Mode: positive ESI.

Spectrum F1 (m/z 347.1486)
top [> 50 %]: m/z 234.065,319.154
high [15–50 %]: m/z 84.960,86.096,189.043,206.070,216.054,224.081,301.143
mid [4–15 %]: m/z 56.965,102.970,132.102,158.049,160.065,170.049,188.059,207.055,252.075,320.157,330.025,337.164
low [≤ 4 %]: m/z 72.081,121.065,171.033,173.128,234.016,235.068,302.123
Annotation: Reads as calcium adduct ion (CaC13H27N2O6+). Estimated probability 0.60. RT = 0.4 min

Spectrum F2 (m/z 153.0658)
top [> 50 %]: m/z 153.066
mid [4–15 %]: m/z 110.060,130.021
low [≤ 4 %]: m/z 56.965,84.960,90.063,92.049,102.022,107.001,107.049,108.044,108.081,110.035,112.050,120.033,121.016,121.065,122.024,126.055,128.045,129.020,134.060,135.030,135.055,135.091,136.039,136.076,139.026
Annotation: Mass differences fit NH3 to 136.039, HCN to 126.055, CH5N to 122.024, HNCO to 110.060. Fragment formulas: 136.039 C7H6NO2+, 126.055 C6H8NO2+, 110.060 C6H8NO+. Ion formula C7H9N2O2+; adduct and structure open. RT = 0.4 min

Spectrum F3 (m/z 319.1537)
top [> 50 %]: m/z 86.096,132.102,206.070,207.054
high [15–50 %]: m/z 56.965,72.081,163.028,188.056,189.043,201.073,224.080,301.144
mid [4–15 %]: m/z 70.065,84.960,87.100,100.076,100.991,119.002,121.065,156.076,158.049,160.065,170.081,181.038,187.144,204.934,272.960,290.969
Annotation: Mass differences fit H2O to 301.144. By mass alone: 100.076 C5H10NO+, 86.096 C5H12N+, 72.081 C4H10N+, 70.065 C4H8N+. No formula scored well. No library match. RT = 0.4 min

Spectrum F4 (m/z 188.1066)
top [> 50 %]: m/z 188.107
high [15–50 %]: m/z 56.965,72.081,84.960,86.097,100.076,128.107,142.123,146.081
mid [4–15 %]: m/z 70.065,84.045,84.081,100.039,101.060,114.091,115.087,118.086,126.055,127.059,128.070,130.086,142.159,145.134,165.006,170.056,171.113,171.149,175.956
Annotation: Fragments: 100.076 C5H10NO+, 84.081 C5H10N+, 84.045 C4H6NO+, 72.081 C4H10N+. Tentative composition C12H14NO+. RT = 0.5 min

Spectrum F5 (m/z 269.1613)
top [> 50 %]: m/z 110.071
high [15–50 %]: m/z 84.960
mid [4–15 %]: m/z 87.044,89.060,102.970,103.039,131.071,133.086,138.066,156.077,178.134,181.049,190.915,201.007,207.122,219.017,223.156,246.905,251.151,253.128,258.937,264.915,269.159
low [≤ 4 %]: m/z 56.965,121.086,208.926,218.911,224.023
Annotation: Mass differences fit CH2O2 to 223.156. Fragments: 223.156 C11H19N4O+, 156.077 C6H10N3O2+, 110.071 C5H8N3+, 103.039 C4H7O3+. [M+H]+ of C12H20N4O3; a weak lead is Histidinyl-Isoleucine, CCC(C)C(NC(=O)C(N)Cc1c[nH]cn1)C(=O)O or something close to it. Class: Carboxylic acids and derivatives. Estimated probability 0.63. RT = 0.9 min.
Structure candidates for C12H20N4O3 [M+H]+, most likely first: 0.20 Histidinyl-Isoleucine, CCC(C)C(NC(=O)C(N)Cc1c[nH]cn1)C(=O)O; 0.09 Histidinyl-Leucine, CC(C)CC(NC(=O)C(N)Cc1c[nH]cn1)C(=O)O; 0.71 other

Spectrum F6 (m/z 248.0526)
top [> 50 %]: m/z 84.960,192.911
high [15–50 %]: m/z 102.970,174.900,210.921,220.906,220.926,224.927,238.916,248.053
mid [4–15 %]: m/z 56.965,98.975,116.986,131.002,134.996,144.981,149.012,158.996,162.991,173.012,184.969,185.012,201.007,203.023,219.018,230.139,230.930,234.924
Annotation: Likely inorganic or metal-containing ion. Estimated probability 0.80. RT = 0.9 min

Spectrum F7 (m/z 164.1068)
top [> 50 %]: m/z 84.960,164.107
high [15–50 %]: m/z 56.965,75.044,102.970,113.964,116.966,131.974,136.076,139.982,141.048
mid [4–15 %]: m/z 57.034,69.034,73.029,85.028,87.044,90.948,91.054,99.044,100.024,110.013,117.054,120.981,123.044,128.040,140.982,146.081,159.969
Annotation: Mass differences fit C2H4 to 136.076. Tentative composition C10H14NO+. May be an in-source fragment. Some main peaks are unassigned, so the spectrum may be mixed. RT = 1.3 min

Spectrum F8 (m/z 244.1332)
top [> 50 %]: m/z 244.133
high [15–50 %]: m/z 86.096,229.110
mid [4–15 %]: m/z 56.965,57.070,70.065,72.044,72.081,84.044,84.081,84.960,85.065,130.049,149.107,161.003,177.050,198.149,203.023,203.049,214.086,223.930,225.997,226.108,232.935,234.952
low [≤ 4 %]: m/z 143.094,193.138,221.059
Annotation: Assigned ions: 214.086 C13H12NO2+, 86.096 C5H12N+, 57.070 C4H9+. Tentative composition C15H18NO2+. RT = 1.6 min

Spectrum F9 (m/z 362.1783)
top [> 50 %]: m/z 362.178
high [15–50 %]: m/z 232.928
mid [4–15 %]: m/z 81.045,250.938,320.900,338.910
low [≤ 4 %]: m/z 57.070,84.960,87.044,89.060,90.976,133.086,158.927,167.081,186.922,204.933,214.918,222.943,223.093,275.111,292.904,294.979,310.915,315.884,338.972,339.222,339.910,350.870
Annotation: Tentative composition C16H28NO8+. A better scan would help confirm this. RT = 1.7 min

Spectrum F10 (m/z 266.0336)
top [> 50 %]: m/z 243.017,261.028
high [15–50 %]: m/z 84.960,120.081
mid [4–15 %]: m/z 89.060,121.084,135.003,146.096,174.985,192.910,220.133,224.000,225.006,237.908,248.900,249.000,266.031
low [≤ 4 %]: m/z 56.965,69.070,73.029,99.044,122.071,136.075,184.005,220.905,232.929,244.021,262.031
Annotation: By mass alone: 89.060 C4H9O2+. No formula scored well. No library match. RT = 1.7 min

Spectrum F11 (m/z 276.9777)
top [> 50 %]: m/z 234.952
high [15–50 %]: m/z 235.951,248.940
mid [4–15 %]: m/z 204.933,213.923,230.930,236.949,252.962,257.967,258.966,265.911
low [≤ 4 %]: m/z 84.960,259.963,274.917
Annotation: Likely inorganic or metal-containing ion. Estimated probability 0.80. RT = 1.8 min

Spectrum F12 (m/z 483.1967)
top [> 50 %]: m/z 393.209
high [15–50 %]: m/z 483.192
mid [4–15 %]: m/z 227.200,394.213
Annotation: Formula candidates: C20H36O11P+ 0.08. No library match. RT = 2.3 min

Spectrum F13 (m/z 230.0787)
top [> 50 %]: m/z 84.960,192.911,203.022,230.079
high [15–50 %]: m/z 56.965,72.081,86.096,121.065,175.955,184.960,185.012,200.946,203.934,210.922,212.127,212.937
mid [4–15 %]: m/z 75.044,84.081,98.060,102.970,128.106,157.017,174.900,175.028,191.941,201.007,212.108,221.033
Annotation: Tentative composition C11H13NNaO3+. A better scan would help confirm this. Some main peaks are unassigned, so the spectrum may be mixed. RT = 2.7 min

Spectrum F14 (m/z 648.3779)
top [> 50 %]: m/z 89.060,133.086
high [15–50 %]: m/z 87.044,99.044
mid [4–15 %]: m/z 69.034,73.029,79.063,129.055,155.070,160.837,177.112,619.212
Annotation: Assigned ions: 89.060 C4H9O2+, 87.044 C4H7O2+. Likely formula C28H54O15 ([M+NH4]+, ion C28H58NO15+). Estimated probability 0.84. RT = 3.0 min.
Structure candidates for C28H54O15 [M+NH4]+, most likely first: 0.20 O=C(O)CCCCC(=O)OCCOCCOCCOCCOCCOCCOCCOCCOCCOCCOCCO; 0.05 OCCOCCOCCOCCOCCOCCOC1COC2C(OCCOCCOCCOCCOCCO)COC12 (in silico); 0.75 other

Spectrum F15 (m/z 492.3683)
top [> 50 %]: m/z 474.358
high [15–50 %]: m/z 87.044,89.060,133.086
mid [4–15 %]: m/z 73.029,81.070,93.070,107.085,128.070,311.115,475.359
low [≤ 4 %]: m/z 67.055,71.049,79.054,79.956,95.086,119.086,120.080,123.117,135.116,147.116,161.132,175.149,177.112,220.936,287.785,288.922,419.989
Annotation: Mass differences fit H2O to 474.358. Tentative composition C29H50NO5+. A better scan would help confirm this. Estimated probability 0.76. RT = 4.0 min

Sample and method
Organism: Homo sapiens
Instrument: Q Exactive
Study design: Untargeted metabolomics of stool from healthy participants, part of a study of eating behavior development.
Clinical group: healthy
Extract: ethanol-water (9:1)
Method: C18 RP-UHPLC, Q Exactive, positive mode
Material: stool
Study: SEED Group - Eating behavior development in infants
Tags: Metabolomics
